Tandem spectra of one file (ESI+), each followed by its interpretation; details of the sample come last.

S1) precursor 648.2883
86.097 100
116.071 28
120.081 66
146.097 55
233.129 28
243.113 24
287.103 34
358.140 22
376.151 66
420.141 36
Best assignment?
Tentative composition C30H42N5O11+. Confidence 0.56. RT = 207 s.
Peak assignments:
  420.141 C19H22N3O8+
  376.151 C18H22N3O6+
  358.140 C18H20N3O5+
  287.103 C15H15N2O4+
  243.113 C14H15N2O2+
  233.129 C13H17N2O2+
  146.097 C10H12N+
  120.081 C8H10N+
  116.071 C5H10NO2+
  86.097 C5H12N+

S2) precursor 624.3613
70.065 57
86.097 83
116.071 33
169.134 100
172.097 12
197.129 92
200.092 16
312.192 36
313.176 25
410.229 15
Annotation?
By mass alone: 172.097 C8H14NO3+, 169.134 C9H17N2O+, 116.071 C5H10NO2+, 86.097 C5H12N+, 70.065 C4H8N+. Tentative formulas, best first: C30H50N5O9+ 0.32. RT = 226 s

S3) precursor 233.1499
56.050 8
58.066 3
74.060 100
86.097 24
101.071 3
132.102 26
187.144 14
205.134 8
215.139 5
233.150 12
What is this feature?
Likely formula C10H20N2O4 ([M+H]+, ion C10H21N2O4+). Confidence 0.99. RT = 203 s.
Peak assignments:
  233.150 precursor
  215.139 C10H19N2O3+ (H2O lost)
  187.144 C9H19N2O2+ (CH2O2 lost)
  132.102 C6H14NO2+
  86.097 C5H12N+
  74.060 C3H8NO+
  56.050 C3H6N+
Structure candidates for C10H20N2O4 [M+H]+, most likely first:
  Threonylleucine, CC(C)CC(NC(=O)C(N)C(C)O)C(=O)O (30%)
  Thr-Ile, CCC(C)C(NC(=O)C(N)C(C)O)C(=O)O (10%)
  none of these (60%)

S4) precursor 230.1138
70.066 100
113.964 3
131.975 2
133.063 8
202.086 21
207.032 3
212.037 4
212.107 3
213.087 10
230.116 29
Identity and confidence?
Likely formula C9H15N3O4 ([M+H]+, ion C9H16N3O4+). The call may need more than this one scan. Confidence 0.70. RT = 211 s.
Peak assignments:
  230.116 precursor
  213.087 C9H13N2O4+ (NH3 lost)
  70.066 C4H8N+
Structure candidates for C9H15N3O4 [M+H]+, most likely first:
  prolylasparagine, NC(=O)CC(NC(=O)C1CCCN1)C(=O)O (48%)
  none of these (52%)

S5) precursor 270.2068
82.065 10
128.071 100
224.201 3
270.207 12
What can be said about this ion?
Likely formula C15H27NO3 ([M+H]+, ion C15H28NO3+). Likely class: Fatty Acyls. Confidence 0.74. RT = 227 s.
Peak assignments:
  270.207 precursor
  128.071 C6H10NO2+
  82.065 C5H8N+

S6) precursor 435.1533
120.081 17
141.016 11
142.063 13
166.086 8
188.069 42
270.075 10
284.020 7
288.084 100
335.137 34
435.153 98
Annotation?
Likely formula C22H24N2O6 ([M+Na]+, ion C22H24N2NaO6+). Another ion of the same compound would help confirm this. Confidence 0.80. RT = 234 s.
Peak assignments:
  435.153 precursor
  335.137 C18H20N2NaO3+
  288.084 C13H15NNaO5+
  270.075 C13H13NNaO4+
  188.069 C9H11NNaO2+
  166.086 C9H12NO2+
  142.063 C8H9NNa+
  141.016 C4H6NaO4+
  120.081 C8H10N+

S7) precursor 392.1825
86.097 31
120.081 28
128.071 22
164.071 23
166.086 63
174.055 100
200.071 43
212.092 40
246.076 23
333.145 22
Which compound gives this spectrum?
Tentative formulas, best first: C19H26N3O6+ 0.81. If right, neutral C19H25N3O6, [M+H]+. Under C19H26N3O6+: assigned ions: 333.145 C17H21N2O5+, 246.076 C13H12NO4+, 212.092 C10H14NO4+, 200.071 C12H10NO2+, 174.055 C10H8NO2+, 166.086 C9H12NO2+, 164.071 C9H10NO2+, 128.071 C6H10NO2+, 120.081 C8H10N+, 86.097 C5H12N+. RT = 215 s

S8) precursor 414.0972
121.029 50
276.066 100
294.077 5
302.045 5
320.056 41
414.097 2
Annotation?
Composition C24H16NO6+; not identified further. A better scan would help confirm this. Confidence 0.91. RT = 267 s.
Peak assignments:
  414.097 precursor
  320.056 C18H10NO5+ (C6H6O lost)
  294.077 C17H12NO4+
  276.066 C17H10NO3+
  121.029 C7H5O2+

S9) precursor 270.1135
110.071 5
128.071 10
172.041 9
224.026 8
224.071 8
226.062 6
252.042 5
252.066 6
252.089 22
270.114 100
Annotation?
Tentative composition C16H16NO3+. A better scan would help confirm this. RT = 235 s

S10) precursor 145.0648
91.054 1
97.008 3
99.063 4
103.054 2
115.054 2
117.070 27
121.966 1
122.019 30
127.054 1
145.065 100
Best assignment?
Composition C10H9O+; not identified further. RT = 245 s

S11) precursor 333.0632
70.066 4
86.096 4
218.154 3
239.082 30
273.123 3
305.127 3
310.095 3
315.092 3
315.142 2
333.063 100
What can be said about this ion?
Composition C12H14N4NaO4S+; not identified further. Another ion of the same compound would help confirm this. RT = 219 s

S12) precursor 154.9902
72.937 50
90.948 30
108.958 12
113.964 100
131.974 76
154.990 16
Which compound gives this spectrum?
Likely inorganic or metal-containing ion. Confidence 0.80. RT = 261 s

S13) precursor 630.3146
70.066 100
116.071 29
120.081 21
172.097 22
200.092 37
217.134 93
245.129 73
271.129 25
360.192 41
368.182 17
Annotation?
By mass alone: 172.097 C8H14NO3+, 120.081 C8H10N+, 116.071 C5H10NO2+, 70.066 C4H8N+. RT = 213 s

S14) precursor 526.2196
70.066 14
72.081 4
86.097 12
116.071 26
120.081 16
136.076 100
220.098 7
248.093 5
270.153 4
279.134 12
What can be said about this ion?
By mass alone: 136.076 C8H10NO+, 120.081 C8H10N+, 116.071 C5H10NO2+, 86.097 C5H12N+, 70.066 C4H8N+. RT = 208 s

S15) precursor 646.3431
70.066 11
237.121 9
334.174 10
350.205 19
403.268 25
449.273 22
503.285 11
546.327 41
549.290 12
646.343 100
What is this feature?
By mass alone: 70.066 C4H8N+. RT = 226 s

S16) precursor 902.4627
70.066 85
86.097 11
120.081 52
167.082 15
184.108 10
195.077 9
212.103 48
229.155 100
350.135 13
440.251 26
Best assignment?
Tentatively CCC(C)C(NC(=O)C1CCCN1C(=O)C(CC(N)=O)NC(=O)C1CCCN1C(=O)C(NC(=O)C(CC(=O)O)NC(=O)C(CO)NC(=O)C(N)Cc1ccccc1)C(C)CC)C(=O)O or a related isomer (C42H63N9O13, [M+H]+). Likely class: Peptidomimetics. Confidence 0.51. RT = 201 s.
Peak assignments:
  229.155 C11H21N2O3+
  212.103 C9H14N3O3+
  195.077 C9H11N2O3+
  184.108 C8H14N3O2+
  167.082 C8H11N2O2+
  120.081 C8H10N+
  86.097 C5H12N+
  70.066 C4H8N+
Structure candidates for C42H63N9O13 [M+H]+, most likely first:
  CCC(C)C(NC(=O)C1CCCN1C(=O)C(CC(N)=O)NC(=O)C1CCCN1C(=O)C(NC(=O)C(CC(=O)O)NC(=O)C(CO)NC(=O)C(N)Cc1ccccc1)C(C)CC)C(=O)O (28%)
  CCC(C)C(NC(=O)C(CC(=O)O)NC(=O)C(CO)NC(=O)C(N)Cc1ccccc1)C(=O)N1CCCC1C(=O)NC(CC(N)=O)C(=O)N1CCCC1C(=O)NC(CC(C)C)C(=O)O (in silico) (3%)
  none of these (69%)

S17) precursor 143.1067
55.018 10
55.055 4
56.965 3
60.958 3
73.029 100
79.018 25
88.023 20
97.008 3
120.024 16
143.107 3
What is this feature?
Likely formula C8H14O2 ([M+H]+, ion C8H15O2+). Confidence 0.85. RT = 280 s.
Peak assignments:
  143.107 precursor
  73.029 C3H5O2+ (C5H10 lost)
  55.018 C3H3O+ (C5H12O lost)

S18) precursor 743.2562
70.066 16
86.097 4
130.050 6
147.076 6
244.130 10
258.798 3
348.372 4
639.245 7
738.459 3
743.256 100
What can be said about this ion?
By mass alone: 147.076 C5H11N2O3+, 130.050 C5H8NO3+, 86.097 C5H12N+, 70.066 C4H8N+. Tentative formulas, best first: C38H39N4O12+ 0.09. RT = 264 s

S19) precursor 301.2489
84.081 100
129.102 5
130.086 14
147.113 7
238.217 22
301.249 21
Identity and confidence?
[M+H]+ of C16H32N2O3; best candidate, uncertain: Lys-C10:0, CCCCCCCCCC(=O)NC(CCCCN)C(=O)O. Confidence 0.51. RT = 255 s.
Peak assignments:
  301.249 precursor
  238.217 C15H28NO+ (CH5NO2 lost)
  147.113 C6H15N2O2+
  130.086 C6H12NO2+
  129.102 C6H13N2O+
  84.081 C5H10N+
Structure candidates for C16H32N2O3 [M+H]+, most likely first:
  Lys-C10:0, CCCCCCCCCC(=O)NC(CCCCN)C(=O)O (51%)
  C10:0 N-Acyl Lysine, CCCCCCCCCC(=O)NCCCCC(N)C(=O)O (4%)
  none of these (45%)

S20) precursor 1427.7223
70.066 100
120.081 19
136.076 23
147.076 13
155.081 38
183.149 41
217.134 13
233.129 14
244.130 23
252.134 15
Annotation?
By mass alone: 155.081 C7H11N2O2+, 147.076 C5H11N2O3+, 136.076 C8H10NO+, 120.081 C8H10N+, 70.066 C4H8N+. RT = 219 s

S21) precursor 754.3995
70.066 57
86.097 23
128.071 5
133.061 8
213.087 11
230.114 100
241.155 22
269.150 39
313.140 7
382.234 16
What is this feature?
By mass alone: 128.071 C6H10NO2+, 86.097 C5H12N+, 70.066 C4H8N+. RT = 209 s

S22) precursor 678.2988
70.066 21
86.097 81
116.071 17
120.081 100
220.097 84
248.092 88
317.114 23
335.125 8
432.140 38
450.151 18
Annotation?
By mass alone: 120.081 C8H10N+, 116.071 C5H10NO2+, 86.097 C5H12N+, 70.066 C4H8N+. RT = 216 s

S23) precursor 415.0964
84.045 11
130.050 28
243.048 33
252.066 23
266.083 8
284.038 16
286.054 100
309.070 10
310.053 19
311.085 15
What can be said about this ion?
Neutral losses: C5H7NO3 to 286.054. Tentative formulas, best first: C20H19N2O6S+ 0.84. If right, neutral C20H18N2O6S, [M+H]+. Under C20H19N2O6S+: assigned ions: 311.085 C17H15N2O2S+, 310.053 C17H12NO3S+, 309.070 C17H13N2O2S+, 286.054 C15H12NO3S+, 284.038 C15H10NO3S+, 252.066 C15H10NO3+, 243.048 C14H11O2S+, 130.050 C5H8NO3+, 84.045 C4H6NO+. RT = 208 s

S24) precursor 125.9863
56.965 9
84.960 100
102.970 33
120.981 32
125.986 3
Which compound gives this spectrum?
Probably not a sample metabolite as such: calcium adduct ion, CaC3H4NO2+. Confidence 0.65. RT = 260 s

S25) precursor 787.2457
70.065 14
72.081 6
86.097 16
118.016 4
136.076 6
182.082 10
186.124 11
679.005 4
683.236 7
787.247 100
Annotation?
By mass alone: 136.076 C8H10NO+, 86.097 C5H12N+, 72.081 C4H10N+, 70.065 C4H8N+. RT = 246 s

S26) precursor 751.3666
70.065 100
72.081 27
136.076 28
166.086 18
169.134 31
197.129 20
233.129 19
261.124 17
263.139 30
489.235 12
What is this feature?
Tentatively CC(C)C(NC(=O)C1CCCN1C(=O)C(N)Cc1ccc(O)cc1)C(=O)NC(CCC(=O)O)C(=O)N1CCCC1C(=O)NC(Cc1ccccc1)C(=O)O or a related isomer (C38H50N6O10, [M+H]+). Confidence 0.63. RT = 198 s.
Peak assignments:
  489.235 C24H33N4O7+
  263.139 C14H19N2O3+
  261.124 C14H17N2O3+
  233.129 C13H17N2O2+
  197.129 C10H17N2O2+
  169.134 C9H17N2O+
  166.086 C9H12NO2+
  136.076 C8H10NO+
  72.081 C4H10N+
  70.065 C4H8N+
Structure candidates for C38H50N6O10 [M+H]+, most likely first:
  CC(C)C(NC(=O)C1CCCN1C(=O)C(N)Cc1ccc(O)cc1)C(=O)NC(CCC(=O)O)C(=O)N1CCCC1C(=O)NC(Cc1ccccc1)C(=O)O (63%)
  none of these (37%)

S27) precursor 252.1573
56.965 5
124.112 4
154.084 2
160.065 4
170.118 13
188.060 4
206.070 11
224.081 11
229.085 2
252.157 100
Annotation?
Composition C12H23NNaO3+; not identified further. Another ion of the same compound would help confirm this. RT = 261 s

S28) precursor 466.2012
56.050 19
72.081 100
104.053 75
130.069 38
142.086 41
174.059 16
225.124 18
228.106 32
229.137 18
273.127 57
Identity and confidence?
Tentative formulas, best first: C22H32N3O6S+ 0.65. If right, neutral C22H31N3O6S, [M+H]+. Under C22H32N3O6S+: fragment formulas: 229.137 C11H21N2OS+, 228.106 C11H18NO2S+, 225.124 C11H17N2O3+, 174.059 C7H12NO2S+, 142.086 C7H12NO2+, 130.069 C6H12NS+, 104.053 C4H10NS+, 72.081 C4H10N+, 56.050 C3H6N+. RT = 231 s

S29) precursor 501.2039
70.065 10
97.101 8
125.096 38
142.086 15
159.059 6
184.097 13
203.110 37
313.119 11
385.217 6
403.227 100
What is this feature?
Neutral losses: H3PO4 to 403.227. By mass alone: 142.086 C7H12NO2+, 125.096 C8H13O+, 97.101 C7H13+, 70.065 C4H8N+. RT = 222 s

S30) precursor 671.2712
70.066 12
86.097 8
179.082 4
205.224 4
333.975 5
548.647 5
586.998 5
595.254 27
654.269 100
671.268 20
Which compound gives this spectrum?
Tentative composition C36H39N4O9+. Confidence 0.54. RT = 244 s.
Peak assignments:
  671.268 precursor
  654.269 C36H38N4O8+•
  179.082 C9H11N2O2+
  86.097 C5H12N+
  70.066 C4H8N+

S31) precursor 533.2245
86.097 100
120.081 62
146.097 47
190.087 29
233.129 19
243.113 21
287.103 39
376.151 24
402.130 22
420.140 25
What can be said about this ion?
By mass alone: 146.097 C10H12N+, 120.081 C8H10N+, 86.097 C5H12N+. Tentative formulas, best first: C25H33N4O9+ 0.27. RT = 209 s

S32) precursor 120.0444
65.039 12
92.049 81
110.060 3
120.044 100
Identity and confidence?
[M+H-H2O]+ of C7H7NO2; probably 2-Aminobenzoic acid, Nc1ccccc1C(=O)O or a near isomer. Confidence 0.74. RT = 269 s.
Peak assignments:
  120.044 precursor
  92.049 C6H6N+ (CO lost)
  65.039 C5H5+ (C2HNO lost)
Structure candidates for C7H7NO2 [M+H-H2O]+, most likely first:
  2-Aminobenzoic acid, Nc1ccccc1C(=O)O (23%)
  none of these (77%)

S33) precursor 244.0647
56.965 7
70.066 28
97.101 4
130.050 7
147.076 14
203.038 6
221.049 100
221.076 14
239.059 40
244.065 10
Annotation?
By mass alone: 130.050 C5H8NO3+, 70.066 C4H8N+. RT = 251 s

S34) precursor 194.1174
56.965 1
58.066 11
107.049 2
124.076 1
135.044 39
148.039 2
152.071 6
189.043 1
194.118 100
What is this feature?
Likely formula C11H16NO2 ([M]+, ion C11H16NO2+). Confidence 0.86. RT = 238 s.
Peak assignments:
  194.118 precursor
  152.071 C8H10NO2+ (C3H6 lost)
  135.044 C8H7O2+ (C3H9N lost)
  107.049 C7H7O+ (C4H9NO lost)
  58.066 C3H8N+
Structure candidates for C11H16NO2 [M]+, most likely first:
  (4-carboxyphenyl)methyl-trimethylazanium, C[N+](C)(C)Cc1ccc(C(=O)O)cc1 (54%)
  (3-carboxyphenyl)methyl-trimethylazanium, C[N+](C)(C)Cc1cccc(C(=O)O)c1 (6%)
  none of these (40%)

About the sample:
Source given for the study: Bacteria
MS platform: Q Exactive
Preparation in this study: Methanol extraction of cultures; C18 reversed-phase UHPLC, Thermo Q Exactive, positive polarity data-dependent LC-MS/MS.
This injection: strain: JB182
Data set: Cheese culture extracts 20190516
Accession: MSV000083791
